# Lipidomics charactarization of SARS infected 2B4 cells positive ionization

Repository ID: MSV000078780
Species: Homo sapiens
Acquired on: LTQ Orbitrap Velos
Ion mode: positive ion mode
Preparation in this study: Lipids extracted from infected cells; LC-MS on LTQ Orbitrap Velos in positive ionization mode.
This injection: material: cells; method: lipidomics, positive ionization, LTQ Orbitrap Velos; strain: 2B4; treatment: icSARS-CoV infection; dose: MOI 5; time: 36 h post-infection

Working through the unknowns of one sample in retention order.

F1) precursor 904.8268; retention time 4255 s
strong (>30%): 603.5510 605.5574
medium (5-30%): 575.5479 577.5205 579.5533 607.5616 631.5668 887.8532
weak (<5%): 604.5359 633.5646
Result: Tentative composition C57H110NO6+.

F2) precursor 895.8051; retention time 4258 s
strong (>30%): 565.5873 [C38H77O2+] 639.5933
medium (5-30%): 313.2037 611.5634 625.5544 [C42H73O3+] 627.5944 653.5677 655.6049 877.8636
Result: Likely formula C59H106O5 ([M+H]+, ion C59H107O5+). Class: Glycerolipids. This scan alone may not settle the call.

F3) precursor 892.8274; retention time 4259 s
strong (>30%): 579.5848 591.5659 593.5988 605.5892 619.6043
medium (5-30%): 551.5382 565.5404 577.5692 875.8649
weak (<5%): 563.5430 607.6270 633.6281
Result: Tentative composition C56H110NO6+. This scan alone may not settle the call.

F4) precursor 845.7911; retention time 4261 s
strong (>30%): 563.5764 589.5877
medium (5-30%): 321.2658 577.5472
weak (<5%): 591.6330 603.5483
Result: Tentative composition C55H105O5+. This scan alone may not settle the call.

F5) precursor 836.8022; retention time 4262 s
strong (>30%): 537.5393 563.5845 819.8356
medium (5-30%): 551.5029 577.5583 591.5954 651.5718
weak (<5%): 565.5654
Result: Tentative composition C53H106NO5+.

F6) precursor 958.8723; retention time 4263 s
strong (>30%): 603.5821 631.5976 [C42H79O3+] 659.6313 [C44H83O3+] 941.8936
medium (5-30%): 575.5398 687.6477 [C42H87O6+]
Result: Tentative composition C61H116NO6+.

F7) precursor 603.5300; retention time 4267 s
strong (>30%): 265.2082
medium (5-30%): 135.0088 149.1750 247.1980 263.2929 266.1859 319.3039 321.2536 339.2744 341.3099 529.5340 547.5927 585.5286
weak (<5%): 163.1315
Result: Ion formula C39H71O4+; adduct and structure open. This scan alone may not settle the call. Some main peaks are unassigned, so the spectrum may be mixed.

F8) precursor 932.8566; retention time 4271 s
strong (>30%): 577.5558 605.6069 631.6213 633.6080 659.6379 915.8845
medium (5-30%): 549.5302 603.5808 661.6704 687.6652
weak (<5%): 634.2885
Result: Ion formula C59H114NO6+; adduct and structure open. This scan alone may not settle the call.

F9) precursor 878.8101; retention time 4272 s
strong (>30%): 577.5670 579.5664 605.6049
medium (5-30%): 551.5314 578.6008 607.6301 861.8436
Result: Ion formula C55H108NO6+; adduct and structure open. This scan alone may not settle the call.

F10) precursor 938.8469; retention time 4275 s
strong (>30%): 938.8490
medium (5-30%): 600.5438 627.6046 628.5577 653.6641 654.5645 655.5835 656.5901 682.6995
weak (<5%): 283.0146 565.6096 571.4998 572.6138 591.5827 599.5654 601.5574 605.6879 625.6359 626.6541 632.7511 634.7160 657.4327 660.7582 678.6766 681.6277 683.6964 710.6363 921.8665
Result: Tentative composition C61H112NO5+. This ion alone may not settle the call.

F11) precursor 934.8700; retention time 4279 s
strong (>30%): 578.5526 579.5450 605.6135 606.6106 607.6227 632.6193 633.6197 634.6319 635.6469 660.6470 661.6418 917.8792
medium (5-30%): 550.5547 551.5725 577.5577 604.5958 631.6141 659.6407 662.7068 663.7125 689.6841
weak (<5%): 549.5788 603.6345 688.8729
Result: Ion formula C59H116NO6+; adduct and structure open. This scan alone may not settle the call.

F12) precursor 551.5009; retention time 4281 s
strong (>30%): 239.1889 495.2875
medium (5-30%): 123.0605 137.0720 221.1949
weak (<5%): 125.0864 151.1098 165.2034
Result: Ion formula C35H67O4+; adduct and structure open. This scan alone may not settle the call.

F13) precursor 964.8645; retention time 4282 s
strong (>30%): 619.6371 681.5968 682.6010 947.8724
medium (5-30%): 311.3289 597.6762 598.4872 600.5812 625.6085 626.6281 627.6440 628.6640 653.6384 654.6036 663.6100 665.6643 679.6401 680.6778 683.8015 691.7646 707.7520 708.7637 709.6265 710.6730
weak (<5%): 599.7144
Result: Tentative composition C63H114NO5+. This ion alone may not settle the call.

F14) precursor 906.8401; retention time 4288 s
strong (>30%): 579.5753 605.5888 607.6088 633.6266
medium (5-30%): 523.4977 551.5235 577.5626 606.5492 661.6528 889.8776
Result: Tentative composition C57H112NO6+. This scan alone may not settle the call.

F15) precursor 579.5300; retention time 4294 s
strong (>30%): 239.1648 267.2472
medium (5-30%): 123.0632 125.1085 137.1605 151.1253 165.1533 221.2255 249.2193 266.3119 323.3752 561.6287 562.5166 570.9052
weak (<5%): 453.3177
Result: Ion formula C37H71O4+; adduct and structure open. This scan alone may not settle the call.

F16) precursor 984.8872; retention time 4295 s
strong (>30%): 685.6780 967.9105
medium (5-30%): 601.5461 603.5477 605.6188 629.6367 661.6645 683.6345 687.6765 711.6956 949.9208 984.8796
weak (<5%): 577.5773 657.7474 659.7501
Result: Ion formula C63H118NO6+; adduct and structure open. This scan alone may not settle the call.

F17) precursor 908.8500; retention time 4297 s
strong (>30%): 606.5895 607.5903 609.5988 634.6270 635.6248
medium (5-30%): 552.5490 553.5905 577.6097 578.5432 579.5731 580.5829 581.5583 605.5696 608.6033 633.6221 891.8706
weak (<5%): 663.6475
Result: Ion formula C57H112NO6+; adduct and structure open. The selected precursor is its M+2 isotope peak.

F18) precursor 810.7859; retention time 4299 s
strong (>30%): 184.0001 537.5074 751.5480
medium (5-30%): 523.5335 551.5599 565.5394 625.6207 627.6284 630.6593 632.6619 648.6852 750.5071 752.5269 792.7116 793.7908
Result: Tentative composition C51H104NO5+. This scan alone may not settle the call.

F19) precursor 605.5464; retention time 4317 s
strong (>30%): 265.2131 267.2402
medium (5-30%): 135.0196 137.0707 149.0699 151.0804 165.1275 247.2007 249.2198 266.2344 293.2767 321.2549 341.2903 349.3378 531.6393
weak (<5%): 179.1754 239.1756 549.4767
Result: Ion formula C39H73O4+; adduct and structure open. This scan alone may not settle the call.
